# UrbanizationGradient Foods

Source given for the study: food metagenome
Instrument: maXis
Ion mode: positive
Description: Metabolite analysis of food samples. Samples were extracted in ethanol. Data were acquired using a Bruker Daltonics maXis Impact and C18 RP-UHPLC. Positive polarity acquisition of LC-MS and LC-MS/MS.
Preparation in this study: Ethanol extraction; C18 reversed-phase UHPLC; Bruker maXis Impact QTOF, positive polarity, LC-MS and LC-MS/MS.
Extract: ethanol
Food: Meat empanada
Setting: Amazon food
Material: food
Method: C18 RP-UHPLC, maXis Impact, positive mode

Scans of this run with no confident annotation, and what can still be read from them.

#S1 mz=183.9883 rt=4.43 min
strong (>30%): 108.0026 [C6H4S+•] 122.0056 [C6H4NS+ (loss of CH2OS)] 165.9777 [C7H4NS2+ (loss of H2O)]
medium (5-30%): 130.0395 138.9666 166.9821 167.9738
weak (<5%): 102.0338 109.0065 123.0090 132.9978 183.9885 [C7H6NOS2+ precursor]
-> [M+H]+ of C7H5NOS2; best candidate, uncertain: 2-hydroxysulfanyl-1,3-benzothiazole, OSc1nc2ccccc2s1.
Possible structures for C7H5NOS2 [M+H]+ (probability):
- 2-hydroxysulfanyl-1,3-benzothiazole, OSc1nc2ccccc2s1: 0.60
- other: 0.40

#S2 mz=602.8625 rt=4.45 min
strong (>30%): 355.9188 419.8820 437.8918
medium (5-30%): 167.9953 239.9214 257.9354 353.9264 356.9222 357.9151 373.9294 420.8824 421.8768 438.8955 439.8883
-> Likely inorganic or metal-containing ion.

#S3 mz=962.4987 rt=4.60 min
strong (>30%): 227.1019 [C10H15N2O4+] 326.1714 471.2243 548.2725 549.2755 792.3909 793.3973 [C42H57N4O11+] 962.4983 [C48H68N9O12+ precursor]
medium (5-30%): 217.1315 245.1293 [C14H17N2O2+] 268.1649 [C13H22N3O3+] 415.2337 570.2925 740.3977
-> Likely formula C48H67N9O12 ([M+H]+, ion C48H68N9O12+).
Possible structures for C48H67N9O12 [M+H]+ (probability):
- CC(NC(=O)C(N)C(C)C)C(=O)N1CCCC1C(=O)NC(Cc1ccccc1)C(=O)N1CCCC1C(=O)NC(CCC(=O)O)C(=O)NC(C(=O)NC(Cc1ccccc1)C(=O)NCC(=O)O)C(C)C (in silico): 0.14
- other: 0.86

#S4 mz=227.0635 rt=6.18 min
strong (>30%): 124.0216 [C6H6NS+] 227.0636 [C13H11N2S+ precursor]
medium (5-30%): 92.0494 [C6H6N+] 149.0170 [C7H5N2S+ (loss of C6H6)] 150.0237 [C7H6N2S+•] 194.0848
weak (<5%): 80.0499 [C5H6N+] 93.0575 [C6H7N+•] 104.0489 [C7H6N+] 118.0512 121.1008 123.0806 125.0237 225.0455
-> [M+H]+ of C13H10N2S; best candidate, uncertain: N-phenyl-1,3-benzothiazol-2-amine, c1ccc(Nc2nc3ccccc3s2)cc1. Class: Benzothiazoles.
Possible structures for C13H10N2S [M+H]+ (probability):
- N-phenyl-1,3-benzothiazol-2-amine, c1ccc(Nc2nc3ccccc3s2)cc1: 0.54
- other: 0.46

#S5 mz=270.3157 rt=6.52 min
strong (>30%): 186.2217 [C12H28N+ (loss of C6H12)] 270.3156 [C18H40N+ precursor]
medium (5-30%): 85.1012 [C6H13+] 102.1284 [C6H16N+] 123.0799 137.0954 149.0977 157.0147 187.2255
weak (<5%): 95.0855 107.0833 158.1881 165.1232 173.0923
-> Best ion formula, uncertain: C18H40N+. This spectrum alone may not be enough to confirm it.

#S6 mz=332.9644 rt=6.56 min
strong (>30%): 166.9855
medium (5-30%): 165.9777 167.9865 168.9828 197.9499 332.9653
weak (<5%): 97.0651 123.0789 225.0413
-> Likely inorganic or metal-containing ion. A better scan would help confirm this.

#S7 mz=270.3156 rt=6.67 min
strong (>30%): 186.2216 [C12H28N+ (loss of C6H12)] 270.3160 [C18H40N+ precursor]
weak (<5%): 95.0870 102.1257 105.0711 109.0644 109.1016 111.0799 121.0992 135.1152 159.1124 184.2047 [C12H26N+ (loss of C6H14)] 185.2080 187.2255
-> Ion formula C18H40N+; adduct and structure open. Class: Organonitrogen compounds. A better scan would help confirm this.

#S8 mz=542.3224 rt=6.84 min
strong (>30%): 146.9814 [C2H5NaO4P+] 483.2483 [C23H41NaO7P+ (loss of C3H9N)] 484.2520
medium (5-30%): 97.0658 104.1066 [C5H14NO+] 109.0631 [C5H10NaO+] 123.0414 123.0801 209.0785 237.1071 295.1497 297.1385 337.2735 [C21H37O3+] 542.3212 [C26H50NNaO7P+ precursor]
-> Likely formula C26H50NO7P ([M+Na]+, ion C26H50NNaO7P+). Class: Glycerophospholipids.

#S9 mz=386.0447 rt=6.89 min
strong (>30%): 386.0453 [C18H16N3OS3+ precursor]
medium (5-30%): 121.0633 [C6H7N3+•] 121.1038 123.0398 123.0804 137.0949 149.0283 [C8H7NS+•] 163.0415 175.0314 [C9H7N2S+] 176.0395 [C9H8N2S+•] 219.0582 [C11H11N2OS+] 220.0659 [C11H12N2OS+•] 342.0194 [C16H12N3S3+ (loss of C2H4O)]
weak (<5%): 209.0780
-> Likely formula C18H15N3OS3 ([M+H]+, ion C18H16N3OS3+). Class: Benzothiazoles. A better scan would help confirm this.
Possible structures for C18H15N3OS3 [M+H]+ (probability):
- c1ccc2sc(Sc3ccc4nc(N5CCOCC5)sc4c3)nc2c1 (in silico): 0.10
- other: 0.90

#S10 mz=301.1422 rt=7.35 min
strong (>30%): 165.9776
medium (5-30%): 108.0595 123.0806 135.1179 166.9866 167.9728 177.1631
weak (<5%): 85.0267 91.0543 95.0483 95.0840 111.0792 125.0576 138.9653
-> Best ion formula, uncertain: C16H22NaO4+. Another ion of the same compound would help confirm this. Some main peaks are unassigned, so the spectrum may be mixed.

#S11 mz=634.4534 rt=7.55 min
strong (>30%): 89.0591 [C4H9O2+] 133.0863 [C6H13O3+] 165.0892 177.1109 [C8H17O4+] 247.2065 [C17H27O+] 291.2337 292.2375 634.4507 [C33H64NO10+ precursor]
medium (5-30%): 85.1005 [C6H13+] 121.0650 [C8H9O+] 137.0573 197.0792 209.0803 491.2810
-> [M+NH4]+ of C33H60O10; best candidate, uncertain: Nonoxynol-9, CCCCCCCCCc1ccc(OCCOCCOCCOCCOCCOCCOCCOCCOCCO)cc1. Class: Phenol ethers.
Possible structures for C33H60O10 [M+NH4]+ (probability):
- Nonoxynol-9, CCCCCCCCCc1ccc(OCCOCCOCCOCCOCCOCCOCCOCCOCCO)cc1: 0.51
- CCC(C)CCC(CC)c1ccc(OCCOCCOCCOCCOCCOCCOCCOCCOCCO)cc1: 0.07
- CCC(C)CC(C)(CC)c1ccc(OCCOCCOCCOCCOCCOCCOCCOCCOCCO)cc1: 0.06
- CCCCCCC(C)(C)c1ccc(OCCOCCOCCOCCOCCOCCOCCOCCOCCO)cc1: 0.05
- other: 0.31

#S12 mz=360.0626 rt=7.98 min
strong (>30%): 224.0406 [C13H8N2S+•] 257.0196 [C13H9N2S2+] 360.0631 [C20H14N3S2+ precursor]
medium (5-30%): 225.0449 258.0233
weak (<5%): 124.0215 [C6H6NS+] 226.0390 237.0513 259.0191 326.0782
-> Best ion formula, uncertain: C20H14N3S2+.

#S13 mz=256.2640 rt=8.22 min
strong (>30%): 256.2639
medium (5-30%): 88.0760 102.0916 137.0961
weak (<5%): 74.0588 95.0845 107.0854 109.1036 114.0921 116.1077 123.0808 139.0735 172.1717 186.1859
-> Likely formula C16H33NO ([M+H]+, ion C16H34NO+).

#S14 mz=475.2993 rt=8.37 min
strong (>30%): 251.0474 307.1098 [C16H20O4P+] 363.1744
medium (5-30%): 123.0418 137.0563 209.0793 252.0522 308.1148 364.1741 419.2368
weak (<5%): 97.0641 [C6H9O+] 123.0799 139.0741 165.0860
-> Likely formula C28H43O4P ([M+H]+, ion C28H44O4P+). Class: Organic phosphoric acids and derivatives.
Possible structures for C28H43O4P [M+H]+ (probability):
- bis(2,4-ditert-butylphenyl) hydrogen phosphate, CC(C)(C)c1ccc(OP(=O)(O)Oc2ccc(C(C)(C)C)cc2C(C)(C)C)c(C(C)(C)C)c1: 0.30
- bis(2,6-ditert-butylphenyl) hydrogen phosphate, CC(C)(C)c1cccc(C(C)(C)C)c1OP(=O)(O)Oc1c(C(C)(C)C)cccc1C(C)(C)C: 0.07
- CC(C)(C)CC(C)(C)c1ccc(OP(=O)(O)Oc2ccc(C(C)(C)CC(C)(C)C)cc2)cc1: 0.04
- bis(3,5-ditert-butylphenyl) hydrogen phosphate, CC(C)(C)c1cc(OP(=O)(O)Oc2cc(C(C)(C)C)cc(C(C)(C)C)c2)cc(C(C)(C)C)c1: 0.03
- other: 0.56

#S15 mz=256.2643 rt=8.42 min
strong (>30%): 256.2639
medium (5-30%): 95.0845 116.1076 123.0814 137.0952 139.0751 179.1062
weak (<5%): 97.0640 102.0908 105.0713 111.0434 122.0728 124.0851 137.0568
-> Best ion formula, uncertain: C16H34NO+. A better scan would help confirm this.
